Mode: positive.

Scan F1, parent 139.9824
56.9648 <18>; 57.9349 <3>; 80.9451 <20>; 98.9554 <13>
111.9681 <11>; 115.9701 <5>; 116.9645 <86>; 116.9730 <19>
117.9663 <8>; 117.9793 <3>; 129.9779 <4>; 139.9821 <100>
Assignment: Reads as inorganic or metal-containing ion. It comes off at 1.9 min. Collision energy 30.

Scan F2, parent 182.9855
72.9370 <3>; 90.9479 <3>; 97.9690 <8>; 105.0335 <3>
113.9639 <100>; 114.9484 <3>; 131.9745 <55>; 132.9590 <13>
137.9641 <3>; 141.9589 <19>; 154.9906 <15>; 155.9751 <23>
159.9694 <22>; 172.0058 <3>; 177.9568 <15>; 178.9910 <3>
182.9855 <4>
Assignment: Reads as inorganic or metal-containing ion. It comes off at 1.9 min. Collision energy 30.

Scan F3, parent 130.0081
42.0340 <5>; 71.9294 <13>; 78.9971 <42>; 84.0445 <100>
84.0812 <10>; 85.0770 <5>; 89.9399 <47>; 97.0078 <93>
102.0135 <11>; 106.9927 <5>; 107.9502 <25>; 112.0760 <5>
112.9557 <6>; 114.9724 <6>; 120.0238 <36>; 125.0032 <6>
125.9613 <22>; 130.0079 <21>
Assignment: Probably not a sample metabolite as such: aluminium adduct ion, AlC3H5NO3+. The spectrum may be mixed. It comes off at 1.9 min. Collision energy 30.

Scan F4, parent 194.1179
58.0652 <28> [C3H8N+ loss of C8H8O2]; 89.0597 <5>; 135.0444 <69> [C8H7O2+ loss of C3H9N]; 136.0476 <5>
142.9788 <6>; 188.9261 <6>; 194.1180 <100> [C11H16NO2+ precursor]
Assignment: Best ion formula, uncertain: C11H16NO2+. It comes off at 1.9 min. Collision energy 30.
Chance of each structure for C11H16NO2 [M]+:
  (3-carboxyphenyl)methyl-trimethylazanium, C[N+](C)(C)Cc1cccc(C(=O)O)c1 47%
  (4-carboxyphenyl)methyl-trimethylazanium, C[N+](C)(C)Cc1ccc(C(=O)O)cc1 5%
  something else 48%

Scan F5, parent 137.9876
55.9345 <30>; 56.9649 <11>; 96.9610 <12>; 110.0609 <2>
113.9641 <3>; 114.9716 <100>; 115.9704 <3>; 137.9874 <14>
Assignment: Reads as inorganic or metal-containing ion. It comes off at 1.9 min. Collision energy 30.

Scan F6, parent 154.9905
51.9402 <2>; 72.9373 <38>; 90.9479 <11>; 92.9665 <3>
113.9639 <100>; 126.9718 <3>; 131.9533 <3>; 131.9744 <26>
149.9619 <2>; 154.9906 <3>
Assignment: Reads as inorganic or metal-containing ion. It comes off at 1.9 min. Collision energy 30.

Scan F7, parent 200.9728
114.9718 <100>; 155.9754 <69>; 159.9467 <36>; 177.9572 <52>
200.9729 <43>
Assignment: Reads as inorganic or metal-containing ion. It comes off at 1.9 min. Collision energy 30.

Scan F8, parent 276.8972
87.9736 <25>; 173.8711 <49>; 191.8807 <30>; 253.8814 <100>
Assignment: Reads as inorganic or metal-containing ion. A better scan would help confirm this. It comes off at 1.9 min. Collision energy 30.

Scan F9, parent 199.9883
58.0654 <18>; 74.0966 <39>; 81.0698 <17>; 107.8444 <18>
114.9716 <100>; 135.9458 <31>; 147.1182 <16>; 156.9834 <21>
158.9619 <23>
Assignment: Reads as inorganic or metal-containing ion. It comes off at 1.9 min. Collision energy 30.

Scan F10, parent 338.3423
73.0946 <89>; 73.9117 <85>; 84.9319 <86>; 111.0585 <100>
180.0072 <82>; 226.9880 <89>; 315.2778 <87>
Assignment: Ion formula C22H44NO+; adduct and structure open. A better scan would help confirm this. Some main peaks are unassigned, so the spectrum may be mixed. It comes off at 1.9 min. Collision energy 30.

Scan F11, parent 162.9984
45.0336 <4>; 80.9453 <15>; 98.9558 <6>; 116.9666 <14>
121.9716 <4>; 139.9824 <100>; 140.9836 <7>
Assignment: Reads as inorganic or metal-containing ion. It comes off at 1.9 min. Collision energy 30.

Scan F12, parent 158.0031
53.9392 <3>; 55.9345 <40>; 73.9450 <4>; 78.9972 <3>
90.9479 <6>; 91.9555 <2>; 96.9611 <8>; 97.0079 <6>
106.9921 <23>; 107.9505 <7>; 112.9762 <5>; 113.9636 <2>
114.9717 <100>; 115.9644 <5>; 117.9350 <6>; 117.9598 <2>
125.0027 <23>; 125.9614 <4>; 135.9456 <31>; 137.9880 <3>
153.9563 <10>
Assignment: Reads as inorganic or metal-containing ion. It comes off at 1.9 min. Collision energy 30.

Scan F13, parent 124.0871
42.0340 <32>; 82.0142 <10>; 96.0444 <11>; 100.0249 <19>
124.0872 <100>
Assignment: Ion formula C6H10N3+; adduct and structure open. It comes off at 1.9 min. Collision energy 30.

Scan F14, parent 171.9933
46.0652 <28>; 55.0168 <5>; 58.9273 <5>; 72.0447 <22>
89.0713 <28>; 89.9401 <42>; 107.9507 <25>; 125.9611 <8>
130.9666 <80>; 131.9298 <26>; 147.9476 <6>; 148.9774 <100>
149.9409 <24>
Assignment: Reads as inorganic or metal-containing ion. It comes off at 1.9 min. Collision energy 30.

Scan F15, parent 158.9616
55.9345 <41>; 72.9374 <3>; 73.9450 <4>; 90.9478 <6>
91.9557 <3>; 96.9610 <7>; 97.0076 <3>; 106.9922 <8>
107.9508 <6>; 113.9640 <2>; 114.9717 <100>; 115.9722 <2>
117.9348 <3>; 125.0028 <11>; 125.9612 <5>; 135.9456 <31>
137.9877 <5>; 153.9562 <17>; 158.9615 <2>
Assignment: Reads as inorganic or metal-containing ion. It comes off at 1.9 min. Collision energy 30.

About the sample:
MS platform: Thermo Orbitrap Exploris 120
Study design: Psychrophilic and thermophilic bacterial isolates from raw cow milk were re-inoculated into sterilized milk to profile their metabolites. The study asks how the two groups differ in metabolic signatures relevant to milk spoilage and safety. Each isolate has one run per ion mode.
Run details: strain: isolate A40; material: sterilized milk culture; method: positive ion mode; treatment: psychrophilic isolate inoculated, 6.5 C for 10 days; group: psychrophile
Study: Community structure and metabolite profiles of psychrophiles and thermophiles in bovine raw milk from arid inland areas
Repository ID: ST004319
